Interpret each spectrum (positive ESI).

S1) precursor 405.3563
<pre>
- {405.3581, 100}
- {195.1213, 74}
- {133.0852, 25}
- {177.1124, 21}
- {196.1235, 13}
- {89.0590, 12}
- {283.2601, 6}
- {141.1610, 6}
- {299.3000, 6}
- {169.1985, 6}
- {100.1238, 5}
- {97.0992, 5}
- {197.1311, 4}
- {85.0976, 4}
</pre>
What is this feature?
Tentatively 2-[2-[2-(2-pentadecoxyethoxy)ethoxy]ethoxy]ethanol, CCCCCCCCCCCCCCCOCCOCCOCCOCCO or a related isomer (C23H48O5, [M+H]+). Estimated probability 0.64. Observed at 455 s.
Structure candidates for C23H48O5 [M+H]+, most likely first: 0.64 2-[2-[2-(2-pentadecoxyethoxy)ethoxy]ethoxy]ethanol, CCCCCCCCCCCCCCCOCCOCCOCCOCCO | 0.36 none of these
Peak assignments: 195.1213 = C8H19O5+ | 405.3581 = C23H49O5+ precursor

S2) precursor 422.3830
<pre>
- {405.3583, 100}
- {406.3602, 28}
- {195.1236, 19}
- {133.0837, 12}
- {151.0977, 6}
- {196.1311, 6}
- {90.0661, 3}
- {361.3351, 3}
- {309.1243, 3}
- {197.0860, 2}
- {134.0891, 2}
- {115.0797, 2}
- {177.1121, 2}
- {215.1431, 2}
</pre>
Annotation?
Likely formula C23H48O5 ([M+NH4]+, ion C23H52NO5+). This scan alone may not settle the call. Estimated probability 0.70. Observed at 456 s.
Structure candidates for C23H48O5 [M+NH4]+, most likely first: 0.24 2-[2-[2-(2-pentadecoxyethoxy)ethoxy]ethoxy]ethanol, CCCCCCCCCCCCCCCOCCOCCOCCOCCO | 0.76 none of these
Peak assignments: 195.1236 = C8H19O5+ | 405.3583 = C23H49O5+ loss of NH3

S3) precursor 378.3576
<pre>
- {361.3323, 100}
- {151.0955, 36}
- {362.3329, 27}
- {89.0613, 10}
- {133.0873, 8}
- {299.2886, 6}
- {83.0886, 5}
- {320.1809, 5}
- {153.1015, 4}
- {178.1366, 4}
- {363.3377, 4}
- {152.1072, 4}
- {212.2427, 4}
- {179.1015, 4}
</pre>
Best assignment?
Likely formula C21H44O4 ([M+NH4]+, ion C21H48NO4+). This scan alone may not settle the call. Estimated probability 0.92. Observed at 456 s.
Structure candidates for C21H44O4 [M+NH4]+, most likely first: 0.30 2-[2-(2-pentadecoxyethoxy)ethoxy]ethanol, CCCCCCCCCCCCCCCOCCOCCOCCO | 0.70 none of these
Peak assignments: 151.0955 = C6H15O4+ | 361.3323 = C21H45O4+ loss of NH3

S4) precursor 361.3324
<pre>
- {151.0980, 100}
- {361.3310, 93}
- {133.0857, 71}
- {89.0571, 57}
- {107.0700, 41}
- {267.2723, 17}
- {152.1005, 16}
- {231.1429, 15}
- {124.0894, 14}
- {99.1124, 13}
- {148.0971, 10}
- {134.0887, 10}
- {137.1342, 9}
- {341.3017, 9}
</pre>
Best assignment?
The ion is C21H45O4+. This scan alone may not settle the call. Observed at 456 s.

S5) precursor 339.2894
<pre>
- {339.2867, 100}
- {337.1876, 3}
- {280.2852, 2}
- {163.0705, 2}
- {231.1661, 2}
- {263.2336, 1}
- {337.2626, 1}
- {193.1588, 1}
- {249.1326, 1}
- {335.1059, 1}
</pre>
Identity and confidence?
Ion formula probably C21H39O3+. This scan alone may not settle the call. Observed at 457 s.

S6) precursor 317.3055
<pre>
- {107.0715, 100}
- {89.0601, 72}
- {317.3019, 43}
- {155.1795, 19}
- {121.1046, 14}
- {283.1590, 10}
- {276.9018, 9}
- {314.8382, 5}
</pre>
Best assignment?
Ion formula probably C19H41O3+. This scan alone may not settle the call. Observed at 457 s.

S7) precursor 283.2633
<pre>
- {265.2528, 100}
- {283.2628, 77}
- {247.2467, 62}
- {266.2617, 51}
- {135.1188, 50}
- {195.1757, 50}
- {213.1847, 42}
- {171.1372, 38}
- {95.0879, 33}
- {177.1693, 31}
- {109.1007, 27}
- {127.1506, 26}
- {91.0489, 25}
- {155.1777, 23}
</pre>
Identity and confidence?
The ion is C18H35O2+. Some main peaks are unassigned, so the spectrum may be mixed. Observed at 457 s.

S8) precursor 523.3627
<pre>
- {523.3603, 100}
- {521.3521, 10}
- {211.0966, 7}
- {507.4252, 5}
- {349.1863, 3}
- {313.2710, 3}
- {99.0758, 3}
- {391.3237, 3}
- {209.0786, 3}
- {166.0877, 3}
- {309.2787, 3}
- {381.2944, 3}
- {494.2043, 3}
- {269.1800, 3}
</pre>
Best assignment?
Ion formula probably C28H52NaO7+. This scan alone may not settle the call. Observed at 460 s.

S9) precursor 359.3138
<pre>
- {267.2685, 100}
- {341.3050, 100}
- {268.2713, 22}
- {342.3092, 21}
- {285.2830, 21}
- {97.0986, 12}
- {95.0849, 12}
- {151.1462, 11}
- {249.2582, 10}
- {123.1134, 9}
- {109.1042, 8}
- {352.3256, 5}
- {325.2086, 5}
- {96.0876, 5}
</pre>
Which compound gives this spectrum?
A weak lead: MG 18:0, C21H42O4, [M+H]+. This scan alone may not settle the call. Estimated probability 0.69. Observed at 461 s.
Peak assignments: 95.0849 = C7H11+ | 249.2582 = C18H33+ loss of C3H10O4 | 267.2685 = C18H35O+ loss of C3H8O3 | 341.3050 = C21H41O3+ loss of H2O

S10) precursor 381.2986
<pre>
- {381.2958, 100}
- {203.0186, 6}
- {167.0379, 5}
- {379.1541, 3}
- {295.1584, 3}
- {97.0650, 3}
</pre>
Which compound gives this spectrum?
The ion is C21H42NaO4+. This ion alone may not settle the call. Observed at 461 s.

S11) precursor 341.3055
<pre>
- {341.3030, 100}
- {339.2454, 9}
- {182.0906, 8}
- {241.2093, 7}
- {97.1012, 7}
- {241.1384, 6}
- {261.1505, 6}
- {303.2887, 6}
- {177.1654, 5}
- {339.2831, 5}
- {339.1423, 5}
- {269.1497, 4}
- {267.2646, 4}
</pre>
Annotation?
Ion formula probably C21H41O3+. This scan alone may not settle the call. Observed at 463 s.

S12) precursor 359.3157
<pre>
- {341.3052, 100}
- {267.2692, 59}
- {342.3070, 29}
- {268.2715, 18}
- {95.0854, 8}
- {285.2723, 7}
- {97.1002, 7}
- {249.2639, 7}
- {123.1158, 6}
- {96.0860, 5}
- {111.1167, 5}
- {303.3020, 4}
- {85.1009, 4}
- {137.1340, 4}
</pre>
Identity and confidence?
Probably MG 18:0, C21H42O4, as [M+H]+. Estimated probability 0.74. Observed at 463 s.
Peak assignments: 95.0854 = C7H11+ | 97.1002 = C7H13+ | 111.1167 = C8H15+ | 123.1158 = C9H15+ | 267.2692 = C18H35O+ loss of C3H8O3 | 341.3052 = C21H41O3+ loss of H2O

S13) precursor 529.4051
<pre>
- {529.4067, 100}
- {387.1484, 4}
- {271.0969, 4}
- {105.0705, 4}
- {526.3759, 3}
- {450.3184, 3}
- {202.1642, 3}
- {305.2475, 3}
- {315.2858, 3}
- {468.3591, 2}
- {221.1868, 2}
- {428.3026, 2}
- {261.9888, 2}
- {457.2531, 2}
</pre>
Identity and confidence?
Ion formula probably C28H58NaO7+. This ion alone may not settle the call. Observed at 471 s.

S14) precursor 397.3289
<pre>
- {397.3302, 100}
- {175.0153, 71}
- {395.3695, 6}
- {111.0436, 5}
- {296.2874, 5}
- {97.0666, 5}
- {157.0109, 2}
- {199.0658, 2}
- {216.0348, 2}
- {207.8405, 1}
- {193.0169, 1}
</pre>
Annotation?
The ion is C22H46NaO4+. This ion alone may not settle the call. Observed at 473 s.

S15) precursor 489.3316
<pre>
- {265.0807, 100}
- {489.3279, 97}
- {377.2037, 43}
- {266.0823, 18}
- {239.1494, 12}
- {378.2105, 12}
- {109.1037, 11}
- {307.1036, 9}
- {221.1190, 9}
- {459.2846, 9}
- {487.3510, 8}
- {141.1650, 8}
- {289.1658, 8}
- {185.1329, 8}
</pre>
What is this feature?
Likely formula C24H51O6P ([M+Na]+, ion C24H51NaO6P+). This scan alone may not settle the call. Estimated probability 0.77. Observed at 476 s.
Structure candidates for C24H51O6P [M+Na]+, most likely first: 0.31 bis(2-ethylhexyl) (2-ethyl-6-hydroperoxyhexyl) phosphate, CCCCC(CC)COP(=O)(OCC(CC)CCCC)OCC(CC)CCCCOO | 0.69 none of these
Peak assignments: 185.1329 = C14H17+ | 265.0807 = C8H19NaO6P+ | 377.2037 = C16H35NaO6P+ loss of C8H16 | 459.2846 = C22H45NaO6P+ loss of C2H6 | 489.3279 = C24H51NaO6P+ precursor

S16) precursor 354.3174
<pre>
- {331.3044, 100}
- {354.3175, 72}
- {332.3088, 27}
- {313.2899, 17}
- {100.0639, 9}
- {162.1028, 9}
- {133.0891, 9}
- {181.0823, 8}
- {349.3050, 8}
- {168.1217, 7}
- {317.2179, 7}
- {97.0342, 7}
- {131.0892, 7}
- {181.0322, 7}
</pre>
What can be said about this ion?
No confident formula. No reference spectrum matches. Observed at 478 s.

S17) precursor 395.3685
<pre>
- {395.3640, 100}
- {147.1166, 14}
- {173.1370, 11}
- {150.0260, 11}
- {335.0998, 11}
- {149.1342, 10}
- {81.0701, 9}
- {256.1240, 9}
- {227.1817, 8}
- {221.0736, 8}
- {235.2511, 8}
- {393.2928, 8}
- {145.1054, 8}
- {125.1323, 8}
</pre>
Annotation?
Ion formula probably C29H47+. This scan alone may not settle the call. Observed at 497 s.

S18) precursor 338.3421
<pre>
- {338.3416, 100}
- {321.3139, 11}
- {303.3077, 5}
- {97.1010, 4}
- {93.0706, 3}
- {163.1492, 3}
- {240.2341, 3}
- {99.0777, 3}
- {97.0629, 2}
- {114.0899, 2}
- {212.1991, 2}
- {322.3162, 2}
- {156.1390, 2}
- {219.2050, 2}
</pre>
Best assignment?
A weak lead: FA 22:1 amide, C22H43NO, [M+H]+. Observed at 497 s.

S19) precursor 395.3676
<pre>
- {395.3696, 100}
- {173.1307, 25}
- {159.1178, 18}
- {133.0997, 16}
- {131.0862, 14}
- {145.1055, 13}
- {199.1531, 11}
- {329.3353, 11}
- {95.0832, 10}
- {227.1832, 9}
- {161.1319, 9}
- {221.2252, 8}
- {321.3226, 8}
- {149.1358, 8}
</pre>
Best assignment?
Ion formula probably C29H47+. This scan alone may not settle the call. Observed at 498 s.

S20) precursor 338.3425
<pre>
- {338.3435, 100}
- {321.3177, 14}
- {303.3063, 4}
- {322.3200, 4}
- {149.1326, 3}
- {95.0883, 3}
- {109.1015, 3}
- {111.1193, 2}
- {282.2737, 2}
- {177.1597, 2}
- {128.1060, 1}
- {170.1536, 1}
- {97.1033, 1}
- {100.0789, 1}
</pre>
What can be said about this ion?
The ion is C22H44NO+. This scan alone may not settle the call. Observed at 499 s.

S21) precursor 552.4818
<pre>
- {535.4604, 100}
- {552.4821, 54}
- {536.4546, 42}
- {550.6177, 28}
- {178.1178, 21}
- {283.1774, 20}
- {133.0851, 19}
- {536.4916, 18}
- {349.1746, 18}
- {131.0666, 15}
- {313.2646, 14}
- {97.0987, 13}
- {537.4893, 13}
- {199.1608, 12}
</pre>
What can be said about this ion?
Ion formula probably C30H66NO7+. This scan alone may not settle the call. Observed at 501 s.

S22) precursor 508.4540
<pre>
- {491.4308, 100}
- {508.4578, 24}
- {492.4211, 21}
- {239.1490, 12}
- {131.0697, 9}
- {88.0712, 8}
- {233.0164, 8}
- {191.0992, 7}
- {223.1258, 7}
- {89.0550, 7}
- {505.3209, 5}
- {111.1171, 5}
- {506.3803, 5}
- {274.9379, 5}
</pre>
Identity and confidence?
Likely formula C28H58O6 ([M+NH4]+, ion C28H62NO6+). This scan alone may not settle the call. Estimated probability 0.87. Observed at 503 s.
Structure candidates for C28H58O6 [M+NH4]+, most likely first: 0.36 2-[2-[2-[2-(2-octadecoxyethoxy)ethoxy]ethoxy]ethoxy]ethanol, CCCCCCCCCCCCCCCCCCOCCOCCOCCOCCOCCO | 0.64 none of these
Peak assignments: 111.1171 = C8H15+ | 131.0697 = C6H11O3+ | 239.1490 = C10H23O6+ | 491.4308 = C28H59O6+ loss of NH3 | 508.4578 = C28H62NO6+ precursor

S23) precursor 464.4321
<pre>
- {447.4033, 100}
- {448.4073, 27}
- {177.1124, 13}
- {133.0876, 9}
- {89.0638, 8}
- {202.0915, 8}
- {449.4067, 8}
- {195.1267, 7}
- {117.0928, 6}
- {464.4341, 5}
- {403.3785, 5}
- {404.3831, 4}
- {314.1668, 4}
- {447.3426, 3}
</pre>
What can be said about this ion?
Likely formula C26H54O5 ([M+NH4]+, ion C26H58NO5+). This scan alone may not settle the call. Estimated probability 0.71. Observed at 504 s.
Structure candidates for C26H54O5 [M+NH4]+, most likely first: 0.31 2-[2-[2-(2-octadecoxyethoxy)ethoxy]ethoxy]ethanol, CCCCCCCCCCCCCCCCCCOCCOCCOCCOCCO | 0.69 none of these
Peak assignments: 403.3785 = C24H51O4+ loss of C2H7NO | 447.4033 = C26H55O5+ loss of NH3 | 464.4341 = C26H58NO5+ precursor

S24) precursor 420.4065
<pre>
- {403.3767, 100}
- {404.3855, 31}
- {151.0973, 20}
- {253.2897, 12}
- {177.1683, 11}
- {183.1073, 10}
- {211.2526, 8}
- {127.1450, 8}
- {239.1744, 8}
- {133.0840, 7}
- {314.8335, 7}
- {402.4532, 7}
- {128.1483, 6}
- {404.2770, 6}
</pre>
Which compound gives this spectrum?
Ion formula probably C24H54NO4+. This scan alone may not settle the call. Estimated probability 0.80. Observed at 505 s.
Structure candidates for C24H50O4 [M+NH4]+, most likely first: 0.27 2-[2-(2-octadecoxyethoxy)ethoxy]ethanol, CCCCCCCCCCCCCCCCCCOCCOCCOCCO | 0.73 none of these
Peak assignments: 151.0973 = C6H15O4+ | 403.3767 = C24H51O4+ loss of NH3

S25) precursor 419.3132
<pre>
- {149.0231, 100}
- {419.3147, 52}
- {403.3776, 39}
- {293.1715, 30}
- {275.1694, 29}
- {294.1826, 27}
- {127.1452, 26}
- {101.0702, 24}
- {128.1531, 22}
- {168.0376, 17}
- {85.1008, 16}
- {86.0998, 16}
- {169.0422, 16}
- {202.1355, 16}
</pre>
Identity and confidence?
The ion is C26H43O4+. This scan alone may not settle the call. Observed at 509 s.

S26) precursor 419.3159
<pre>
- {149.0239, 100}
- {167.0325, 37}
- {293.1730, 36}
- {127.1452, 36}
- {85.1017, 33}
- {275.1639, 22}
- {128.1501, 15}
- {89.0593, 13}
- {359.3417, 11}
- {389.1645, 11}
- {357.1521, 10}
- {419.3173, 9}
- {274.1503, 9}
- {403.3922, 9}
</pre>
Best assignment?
Likely Diisononyl phthalate, CC(C)CCCCCCOC(=O)c1ccccc1C(=O)OCCCCCCC(C)C or a close isomer (C26H42O4, [M+H]+). This scan alone may not settle the call. Estimated probability 0.70. Observed at 509 s.
Structure candidates for C26H42O4 [M+H]+, most likely first: 0.35 Diisononyl phthalate, CC(C)CCCCCCOC(=O)c1ccccc1C(=O)OCCCCCCC(C)C | 0.12 Bis(3,5,5-trimethylhexyl) phthalate, CC(CCOC(=O)c1ccccc1C(=O)OCCC(C)CC(C)(C)C)CC(C)(C)C | 0.06 bis(3,3-dimethylheptan-2-yl) benzene-1,2-dicarboxylate, CCCCC(C)(C)C(C)OC(=O)c1ccccc1C(=O)OC(C)C(C)(C)CCCC | 0.04 bis(4,5,5-trimethylhexyl) benzene-1,2-dicarboxylate, CC(CCCOC(=O)c1ccccc1C(=O)OCCCC(C)C(C)(C)C)C(C)(C)C | 0.03 bis(4,6-dimethylheptyl) benzene-1,2-dicarboxylate, CC(C)CC(C)CCCOC(=O)c1ccccc1C(=O)OCCCC(C)CC(C)C | 0.40 none of these
Peak assignments: 85.1017 = C6H13+ | 149.0239 = C8H5O3+ | 167.0325 = C8H7O4+ | 275.1639 = C17H23O3+ loss of C9H20O | 293.1730 = C17H25O4+ loss of C9H18

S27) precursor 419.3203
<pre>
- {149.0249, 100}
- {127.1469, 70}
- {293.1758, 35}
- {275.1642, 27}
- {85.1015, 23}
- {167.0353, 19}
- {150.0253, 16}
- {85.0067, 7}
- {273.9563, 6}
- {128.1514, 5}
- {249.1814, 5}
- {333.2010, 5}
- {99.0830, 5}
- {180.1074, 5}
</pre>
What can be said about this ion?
By mass alone: 127.1469 C9H19+, 85.1015 C6H13+. No confident formula. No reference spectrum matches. Observed at 513 s.

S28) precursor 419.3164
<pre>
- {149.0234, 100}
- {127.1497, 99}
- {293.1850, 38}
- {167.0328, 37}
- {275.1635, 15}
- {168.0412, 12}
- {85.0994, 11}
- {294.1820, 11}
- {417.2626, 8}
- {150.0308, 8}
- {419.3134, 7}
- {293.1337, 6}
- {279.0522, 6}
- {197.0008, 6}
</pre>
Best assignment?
Likely formula C26H42O4 ([M+H]+, ion C26H43O4+). Class: Benzene and substituted derivatives. This scan alone may not settle the call. Estimated probability 0.90. Observed at 514 s.
Structure candidates for C26H42O4 [M+H]+, most likely first: 0.29 bis(4,6-dimethylheptan-2-yl) benzene-1,2-dicarboxylate, CC(C)CC(C)CC(C)OC(=O)c1ccccc1C(=O)OC(C)CC(C)CC(C)C | 0.14 Diisononyl phthalate, CC(C)CCCCCCOC(=O)c1ccccc1C(=O)OCCCCCCC(C)C | 0.06 Di(2,6-dimethyl-4-heptyl) phthalate, CC(C)CC(CC(C)C)OC(=O)c1ccccc1C(=O)OC(CC(C)C)CC(C)C | 0.03 Bis(3,5,5-trimethylhexyl) phthalate, CC(CCOC(=O)c1ccccc1C(=O)OCCC(C)CC(C)(C)C)CC(C)(C)C | 0.48 none of these
Peak assignments: 149.0234 = C8H5O3+ | 167.0328 = C8H7O4+ | 168.0412 = C8H8O4+• | 275.1635 = C17H23O3+ loss of C9H20O | 294.1820 = C17H26O4+• | 419.3134 = C26H43O4+ precursor

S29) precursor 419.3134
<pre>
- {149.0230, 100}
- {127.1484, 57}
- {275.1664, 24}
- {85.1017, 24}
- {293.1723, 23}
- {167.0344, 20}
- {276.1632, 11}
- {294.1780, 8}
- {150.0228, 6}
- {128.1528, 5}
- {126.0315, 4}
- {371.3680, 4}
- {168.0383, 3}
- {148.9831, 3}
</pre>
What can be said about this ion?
Tentatively Diisononyl phthalate, CC(C)CCCCCCOC(=O)c1ccccc1C(=O)OCCCCCCC(C)C or a related isomer (C26H42O4, [M+H]+). Estimated probability 0.63. Observed at 514 s.
Structure candidates for C26H42O4 [M+H]+, most likely first: 0.43 Diisononyl phthalate, CC(C)CCCCCCOC(=O)c1ccccc1C(=O)OCCCCCCC(C)C | 0.06 Bis(3,5,5-trimethylhexyl) phthalate, CC(CCOC(=O)c1ccccc1C(=O)OCCC(C)CC(C)(C)C)CC(C)(C)C | 0.03 Di(2,6-dimethyl-4-heptyl) phthalate, CC(C)CC(CC(C)C)OC(=O)c1ccccc1C(=O)OC(CC(C)C)CC(C)C | 0.03 bis(4,6-dimethylheptyl) benzene-1,2-dicarboxylate, CC(C)CC(C)CCCOC(=O)c1ccccc1C(=O)OCCCC(C)CC(C)C | 0.45 none of these
Peak assignments: 85.1017 = C6H13+ | 127.1484 = C9H19+ | 149.0230 = C8H5O3+ | 167.0344 = C8H7O4+ | 293.1723 = C17H25O4+ loss of C9H18

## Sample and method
Species: Homo sapiens
Acquired on: maXis
Preparation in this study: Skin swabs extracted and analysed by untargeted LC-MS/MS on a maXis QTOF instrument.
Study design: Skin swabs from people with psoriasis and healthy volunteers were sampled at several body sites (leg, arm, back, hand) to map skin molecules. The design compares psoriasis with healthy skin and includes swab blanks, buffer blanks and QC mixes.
Material: skin swab
Clinical group: healthy
Title: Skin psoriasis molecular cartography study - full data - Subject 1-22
